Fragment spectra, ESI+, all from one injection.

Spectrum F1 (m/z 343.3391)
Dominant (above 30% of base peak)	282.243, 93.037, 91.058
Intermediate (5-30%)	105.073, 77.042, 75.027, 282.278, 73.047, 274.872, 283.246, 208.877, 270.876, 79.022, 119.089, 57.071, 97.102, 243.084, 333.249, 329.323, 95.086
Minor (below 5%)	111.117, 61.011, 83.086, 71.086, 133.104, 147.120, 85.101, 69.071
By mass alone: 97.102 C7H13+, 95.086 C7H11+, 57.071 C4H9+. Formula: undetermined. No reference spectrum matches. tR 53.8 min.

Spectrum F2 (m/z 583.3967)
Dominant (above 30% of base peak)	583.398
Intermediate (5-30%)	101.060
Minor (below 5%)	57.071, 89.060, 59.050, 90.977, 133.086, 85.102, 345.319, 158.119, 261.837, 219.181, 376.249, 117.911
By mass alone: 101.060 C5H9O2+, 89.060 C4H9O2+, 85.102 C6H13+, 59.050 C3H7O+, 57.071 C4H9+. Possible markers: 89.060 (polyethylene glycol unit). Ranked ion formulas (unconfirmed): C31H55N2O8+ (score 0.08, explains 68%). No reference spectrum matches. tR 53.8 min.

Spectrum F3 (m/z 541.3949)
Dominant (above 30% of base peak)	59.050 [C3H7O+]
Intermediate (5-30%)	117.092 [C6H13O2+], 101.060 [C5H9O2+], 57.034 [C3H5O+], 90.977, 89.060 [C4H9O2+]
Minor (below 5%)	115.076, 274.952, 355.135, 366.781, 57.071, 362.783, 87.045
[M+H]+ of C27H56O10; best candidate, uncertain: PPG (9), CC(O)COC(C)COC(C)COC(C)COC(C)COC(C)COC(C)COC(C)COC(C)CO. Likely class: Organooxygen compounds. Estimated probability 0.62. tR 53.8 min.
Structure candidates for C27H56O10 [M+H]+, most likely first: 0.62 PPG (9), CC(O)COC(C)COC(C)COC(C)COC(C)COC(C)COC(C)COC(C)COC(C)CO | 0.38 none of these

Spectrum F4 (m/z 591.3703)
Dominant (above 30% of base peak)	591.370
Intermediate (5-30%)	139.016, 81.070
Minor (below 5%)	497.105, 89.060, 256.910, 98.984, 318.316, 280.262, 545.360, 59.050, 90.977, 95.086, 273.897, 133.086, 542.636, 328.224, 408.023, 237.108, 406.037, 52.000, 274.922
By mass alone: 133.086 C6H13O3+, 95.086 C7H11+, 89.060 C4H9O2+, 81.070 C6H9+, 59.050 C3H7O+. Possible markers: 133.086 (polyethylene glycol unit), 89.060 (polyethylene glycol unit). Formula: undetermined. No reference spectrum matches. tR 53.8 min.

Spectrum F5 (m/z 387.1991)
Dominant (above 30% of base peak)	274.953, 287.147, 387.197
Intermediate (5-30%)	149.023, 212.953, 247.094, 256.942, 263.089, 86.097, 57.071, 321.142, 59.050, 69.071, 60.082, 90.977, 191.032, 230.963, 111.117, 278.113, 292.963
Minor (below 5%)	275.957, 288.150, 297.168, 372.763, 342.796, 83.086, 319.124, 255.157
By mass alone: 111.117 C8H15+, 86.097 C5H12N+, 69.071 C5H9+. Formula: undetermined. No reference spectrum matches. tR 53.8 min.

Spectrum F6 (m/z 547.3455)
Dominant (above 30% of base peak)	547.344 [precursor]
Minor (below 5%)	81.070 [C6H9+], 528.476, 473.143, 95.086 [C7H11+], 220.936, 89.060 [C4H9O2+], 90.977, 97.101 [C7H13+], 262.214, 69.070 [C5H9+], 455.132, 83.086 [C6H11+], 364.780, 274.872, 453.118, 135.117 [C10H15+], 121.101 [C9H13+], 362.784, 109.102 [C8H13+], 123.117 [C9H15+], 133.085, 67.055 [C5H7+], 338.799, 360.786, 184.074 [C9H12O4+•], 319.139, 301.132
Ion C26H52NaO10+, likely [M+Na]+ of C26H52O10; structure open. This ion alone may not settle the call. Estimated probability 0.80. tR 53.8 min.

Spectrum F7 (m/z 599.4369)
Dominant (above 30% of base peak)	59.050 [C3H7O+]
Intermediate (5-30%)	101.060 [C5H9O2+], 117.091 [C6H13O2+], 57.034 [C3H5O+], 90.977
Minor (below 5%)	89.060 [C4H9O2+], 541.659, 87.044, 362.781, 364.780, 357.295, 139.016
Tentatively CC(O)COC(C)COC(C)COC(C)COC(C)COCC(C)OCC(C)OCC(C)OCC(C)OCC(C)O or a related isomer (C30H62O11, [M+H]+). Likely class: Organooxygen compounds. Estimated probability 0.52. tR 53.8 min.
Structure candidates for C30H62O11 [M+H]+, most likely first: 0.30 PPG (10), CC(O)COC(C)COC(C)COC(C)COC(C)COC(C)COC(C)COC(C)COC(C)COC(C)CO | 0.13 CC(O)COC(C)COC(C)COC(C)COC(C)COCC(C)OCC(C)OCC(C)OCC(C)OCC(C)O | 0.57 none of these

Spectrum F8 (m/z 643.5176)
Dominant (above 30% of base peak)	500.483 [C34H62NO+], 262.253 [C18H32N+]
Intermediate (5-30%)	518.494 [C34H64NO2+], 280.264 [C18H34NO+], 501.486, 95.086 [C7H11+], 109.102 [C8H13+], 81.070 [C6H9+]
Minor (below 5%)	83.086 [C6H11+], 67.055 [C5H7+], 59.050 [C3H7O+], 69.071 [C5H9+], 519.497, 256.263, 57.071, 126.032, 263.257, 119.086, 123.117, 147.117, 89.060, 79.055, 121.101
Tentatively CCCCCCCCCC=CCCC=CC(O)C(COP(=O)(O)CCN)NC(=O)CCCCCCCCCCCCCCC or a related isomer (C36H71N2O5P, [M+H]+). Likely class: Sphingolipids. Estimated probability 0.52. tR 53.8 min.
Structure candidates for C36H71N2O5P [M+H]+, most likely first: 0.38 CCCCCCCCCC=CCCC=CC(O)C(COP(=O)(O)CCN)NC(=O)CCCCCCCCCCCCCCC | 0.62 none of these

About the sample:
Sample origin: Bathymodiolus puteoserpentis
Acquired on: Q Exactive
Study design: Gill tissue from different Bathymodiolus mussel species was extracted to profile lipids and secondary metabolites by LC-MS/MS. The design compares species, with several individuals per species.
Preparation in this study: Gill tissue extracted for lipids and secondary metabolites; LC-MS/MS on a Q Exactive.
Material: gill tissue
Study: Bathymodiolus comp
Repository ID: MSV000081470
